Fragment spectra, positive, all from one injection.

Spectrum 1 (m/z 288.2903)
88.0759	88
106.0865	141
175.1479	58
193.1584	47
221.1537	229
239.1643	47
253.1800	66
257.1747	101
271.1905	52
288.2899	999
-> The ion is C17H38NO2+. Observed at 507 s.

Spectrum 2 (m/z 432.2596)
57.0337	572	C3H5O+
95.0857	444	C7H11+
97.0650	970	C6H9O+
99.0443	791	C5H7O2+
99.0806	609	C6H11O+
109.0650	407	C7H9O+
111.0807	620	C7H11O+
113.0599	999	C6H9O2+
123.0805	455
127.0753	548	C7H11O2+
-> Likely formula C21H34O8 ([M+NH4]+, ion C21H38NO8+). Observed at 508 s.

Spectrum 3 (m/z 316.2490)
57.0701	602	C4H9+
95.0857	516	C7H11+
109.1014	613	C8H13+
123.1168	440	C9H15+ (C8H19NO4 lost)
169.1044	999
203.1794	853	C15H23+ (C2H11NO4 lost)
215.1100	980
232.1367	497
263.2006	593	C17H27O2+ (2 H2O + NH3 lost)
281.2110	601	C17H29O3+ (H2O + NH3 lost)
-> The ion is C17H34NO4+. Observed at 509 s.

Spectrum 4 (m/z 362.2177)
69.0699	311	C5H9+
97.0650	822	C6H9O+
99.0443	999	C5H7O2+
101.0600	339	C5H9O2+
111.0806	413	C7H11O+
113.0599	468	C6H9O2+
125.0960	314	C8H13O+
157.0861	335	C8H13O3+
189.1119	311	C9H17O4+ (C8H15NO3 lost)
203.1273	367	C10H19O4+ (C7H13NO3 lost)
-> Likely formula C17H28O7 ([M+NH4]+, ion C17H32NO7+). Observed at 514 s.

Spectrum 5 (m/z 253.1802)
57.0701	280	C4H9+ (C11H16O3 lost)
95.0857	336	C7H11+ (C8H14O3 lost)
109.1014	304	C8H13+ (C7H12O3 lost)
123.0805	310
175.1479	283	C13H19+ (C2H6O3 lost)
179.0853	676
197.1168	592	C11H17O3+ (C4H8 lost)
221.1537	551	C14H21O2+ (CH4O lost)
235.1692	457	C15H23O2+ (H2O lost)
253.1797	999	C15H25O3+ (precursor)
-> The ion is C15H25O3+. Observed at 517 s.

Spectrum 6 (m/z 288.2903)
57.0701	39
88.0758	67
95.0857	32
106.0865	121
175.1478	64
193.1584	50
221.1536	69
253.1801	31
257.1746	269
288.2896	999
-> The ion is C17H38NO2+. Observed at 522 s.

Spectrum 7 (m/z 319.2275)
81.0700	248	C6H9+
95.0857	184	C7H11+
121.1013	185
182.1619	178
238.1519	194
256.1624	724
261.1849	301	C17H25O2+ (C3H6O lost)
270.1784	224
301.2162	195	C20H29O2+ (H2O lost)
319.2273	999	C20H31O3+ (precursor)
-> Tentative composition C20H31O3+. Observed at 523 s.

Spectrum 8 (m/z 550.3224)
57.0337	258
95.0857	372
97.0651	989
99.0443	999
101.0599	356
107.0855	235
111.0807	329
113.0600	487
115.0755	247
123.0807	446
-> Formula candidates: C26H48NO11+ (100% of fragment height). If right, neutral C26H44O11, [M+NH4]+. Assuming C26H48NO11+: main product ions: 115.0755 C6H11O2+, 113.0600 C6H9O2+, 111.0807 C7H11O+, 107.0855 C8H11+, 101.0599 C5H9O2+, 99.0443 C5H7O2+, 97.0651 C6H9O+, 95.0857 C7H11+, 57.0337 C3H5O+. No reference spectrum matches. Observed at 524 s.

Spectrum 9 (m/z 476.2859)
69.0699	264	C5H9+
95.0858	411	C7H11+
97.0651	999	C6H9O+
99.0443	894	C5H7O2+
101.0600	328	C5H9O2+
109.1014	257	C8H13+
111.0806	316	C7H11O+
113.0600	700	C6H9O2+
115.0755	294	C6H11O2+
123.0804	437
-> Tentative composition C23H42NO9+. Observed at 529 s.

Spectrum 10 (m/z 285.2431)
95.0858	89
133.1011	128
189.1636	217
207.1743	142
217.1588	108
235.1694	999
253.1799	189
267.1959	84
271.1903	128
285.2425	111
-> Tentative composition C17H33O3+. Much of the strong signal is not assigned to this ion. Observed at 530 s.

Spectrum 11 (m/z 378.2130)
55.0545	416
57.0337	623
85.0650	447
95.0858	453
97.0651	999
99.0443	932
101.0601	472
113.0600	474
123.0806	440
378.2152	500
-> Formula candidates: C17H32NO8+ (100% of fragment height); C18H36NO3S2+ (100% of fragment height). Assuming C17H32NO8+: fragments: 113.0600 C6H9O2+, 101.0601 C5H9O2+, 99.0443 C5H7O2+, 97.0651 C6H9O+, 95.0858 C7H11+, 85.0650 C5H9O+, 57.0337 C3H5O+, 55.0545 C4H7+. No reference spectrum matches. Observed at 532 s.

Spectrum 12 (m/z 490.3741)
95.0858	193	C7H11+
97.0651	358	C6H9O+
99.0444	274	C5H7O2+
101.0601	133	C5H9O2+
104.1073	900	C5H14NO+
109.1015	139	C8H13+
113.0599	179	C6H9O2+
123.0805	249
132.1019	188	C6H14NO2+
490.3747	999	C26H52NO7+ (precursor)
-> Tentative composition C26H52NO7+. Observed at 532 s.

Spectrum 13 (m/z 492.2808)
57.0338	296	C3H5O+
95.0858	369	C7H11+
97.0652	844	C6H9O+
99.0444	999	C5H7O2+
101.0601	287	C5H9O2+
111.0808	379	C7H11O+
113.0601	482	C6H9O2+
115.0756	243	C6H11O2+
123.0806	344
157.0862	242	C8H13O3+
-> Tentative composition C23H42NO10+. A better scan would help confirm this. Observed at 533 s.

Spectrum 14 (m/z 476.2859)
69.0699	237	C5H9+
95.0858	292	C7H11+
97.0651	999	C6H9O+
99.0444	853	C5H7O2+
101.0601	317	C5H9O2+
111.0808	261	C7H11O+
113.0600	721	C6H9O2+
115.0756	239	C6H11O2+
123.0806	346
131.0703	224	C6H11O3+
-> Tentative composition C23H42NO9+. Observed at 535 s.

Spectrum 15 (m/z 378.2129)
55.0545	377	C4H7+
57.0337	607	C3H5O+
71.0491	459	C4H7O+
85.0649	380	C5H9O+
97.0651	932	C6H9O+
99.0443	999	C5H7O2+
101.0600	509	C5H9O2+
113.0599	381	C6H9O2+
115.0755	426	C6H11O2+
123.0806	435
-> Tentative composition C17H32NO8+. A better scan would help confirm this. Observed at 538 s.
Ranked candidates for C17H28O8 [M+NH4]+: C(OCC(COCC1CO1)(COCC1CO1)COCC1CO1)C1CO1, p=0.19; none of these, p=0.81

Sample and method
Source given for the study: environmental samples
MS platform: Q Exactive
Study design: An inter-laboratory comparison of LC-MS/MS analysis of a surface dissolved organic matter (DOM) sample from a pier seawater collection, extracted by solid phase extraction. The runs compare different sample amounts or elution preparations of the same DOM extract.
Material: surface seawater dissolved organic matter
Setting: pier surface seawater
Extract: solid phase extraction (PPL)
Method: positive mode, MS2 DDA, Q Exactive
Dataset: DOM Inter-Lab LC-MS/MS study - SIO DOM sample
